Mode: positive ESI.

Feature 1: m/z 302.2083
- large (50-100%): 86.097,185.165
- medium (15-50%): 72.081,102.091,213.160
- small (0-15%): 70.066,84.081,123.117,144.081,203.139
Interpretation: Tentatively Ile-Val-Ala, CCC(C)C(N)C(=O)NC(C(=O)NC(C)C(=O)O)C(C)C or a related isomer (C14H27N3O4, [M+H]+). It comes off at 0.6 min.
Assigned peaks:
m/z 70.066 C4H8N+
m/z 72.081 C4H10N+
m/z 84.081 C5H10N+
m/z 86.097 C5H12N+
m/z 102.091 C5H12NO+
m/z 123.117 C9H15+
m/z 144.081 C10H10N+
m/z 185.165 C10H21N2O+
m/z 203.139 C9H19N2O3+ (loss of C5H9NO)
m/z 213.160 C11H21N2O2+ (loss of C3H7NO2)
Possible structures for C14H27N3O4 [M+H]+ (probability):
Ile-Val-Ala, CCC(C)C(N)C(=O)NC(C(=O)NC(C)C(=O)O)C(C)C (0.24)
Val-Ile-Ala, CCC(C)C(NC(=O)C(N)C(C)C)C(=O)NC(C)C(=O)O (0.04)
Leu-Val-Ala, CC(C)CC(N)C(=O)NC(C(=O)NC(C)C(=O)O)C(C)C (0.03)
other (0.69)

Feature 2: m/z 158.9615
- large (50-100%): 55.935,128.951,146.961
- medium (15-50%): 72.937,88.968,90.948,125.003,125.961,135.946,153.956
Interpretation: Likely inorganic or metal-containing ion. It comes off at 0.7 min.

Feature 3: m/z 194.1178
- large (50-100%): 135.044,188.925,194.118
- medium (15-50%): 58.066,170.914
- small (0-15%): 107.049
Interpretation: Composition C11H16NO2+; not identified further. It comes off at 0.7 min.

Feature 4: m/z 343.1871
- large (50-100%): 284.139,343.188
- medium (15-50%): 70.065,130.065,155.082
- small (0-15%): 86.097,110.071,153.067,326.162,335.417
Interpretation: Tentatively NC(N)=NCCCC1NC(=O)C(Cc2c[nH]c3ccccc23)NC1=O or a related isomer (C17H22N6O2, [M+H]+). It comes off at 0.8 min.
Assigned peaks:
m/z 70.065 C4H8N+
m/z 86.097 C5H12N+
m/z 110.071 C5H8N3+
m/z 130.065 C9H8N+
m/z 153.067 C7H9N2O2+
m/z 155.082 C7H11N2O2+
m/z 284.139 C16H18N3O2+ (loss of CH5N3)
m/z 326.162 C17H20N5O2+ (loss of NH3)
m/z 343.188 C17H23N6O2+ (precursor)
Possible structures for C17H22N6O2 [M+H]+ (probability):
NC(N)=NCCCC1NC(=O)C(Cc2c[nH]c3ccccc23)NC1=O (0.54)
other (0.46)

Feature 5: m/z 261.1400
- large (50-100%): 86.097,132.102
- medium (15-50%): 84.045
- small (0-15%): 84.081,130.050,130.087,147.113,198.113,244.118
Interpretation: Fragments with one fitting formula: 132.102 C6H14NO2+, 86.097 C5H12N+, 84.081 C5H10N+, 84.045 C4H6NO+. Commonly read as 86.097 (leucine or isoleucine immonium), 84.045 (glutamate or glutamine fragment), though other structures fit. It comes off at 0.9 min.

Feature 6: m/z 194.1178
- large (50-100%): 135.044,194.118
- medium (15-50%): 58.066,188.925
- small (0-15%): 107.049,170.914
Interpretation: Tentatively (4-carboxyphenyl)methyl-trimethylazanium, C[N+](C)(C)Cc1ccc(C(=O)O)cc1 or a related isomer (C11H16NO2, [M]+). It comes off at 1.2 min.
Assigned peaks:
m/z 58.066 C3H8N+
m/z 107.049 C7H7O+ (loss of C4H9NO)
m/z 135.044 C8H7O2+ (loss of C3H9N)
m/z 194.118 C11H16NO2+ (precursor)
Possible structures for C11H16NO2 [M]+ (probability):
(4-carboxyphenyl)methyl-trimethylazanium, C[N+](C)(C)Cc1ccc(C(=O)O)cc1 (0.43)
(3-carboxyphenyl)methyl-trimethylazanium, C[N+](C)(C)Cc1cccc(C(=O)O)c1 (0.03)
other (0.54)

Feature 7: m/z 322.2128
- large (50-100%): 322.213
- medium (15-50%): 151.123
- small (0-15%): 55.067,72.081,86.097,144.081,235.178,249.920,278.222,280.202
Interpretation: Composition C17H28N3O3+; not identified further. A better scan would help confirm this. It comes off at 1.2 min.
Assigned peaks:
m/z 72.081 C4H10N+
m/z 86.097 C5H12N+
m/z 144.081 C10H10N+
m/z 151.123 C9H15N2+
m/z 280.202 C15H26N3O2+ (loss of C2H2O)
m/z 322.213 C17H28N3O3+ (precursor)

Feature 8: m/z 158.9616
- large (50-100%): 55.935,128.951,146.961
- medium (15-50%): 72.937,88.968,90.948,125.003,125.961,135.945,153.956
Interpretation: Likely inorganic or metal-containing ion. It comes off at 1.3 min.

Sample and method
Source: Mus musculus
Instrument: Q Exactive
Method: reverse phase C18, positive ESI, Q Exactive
Extract: methanol-water (1:1)
Dataset: ABX 3D Mouse Plates 1-16
Tags: 3DMouse
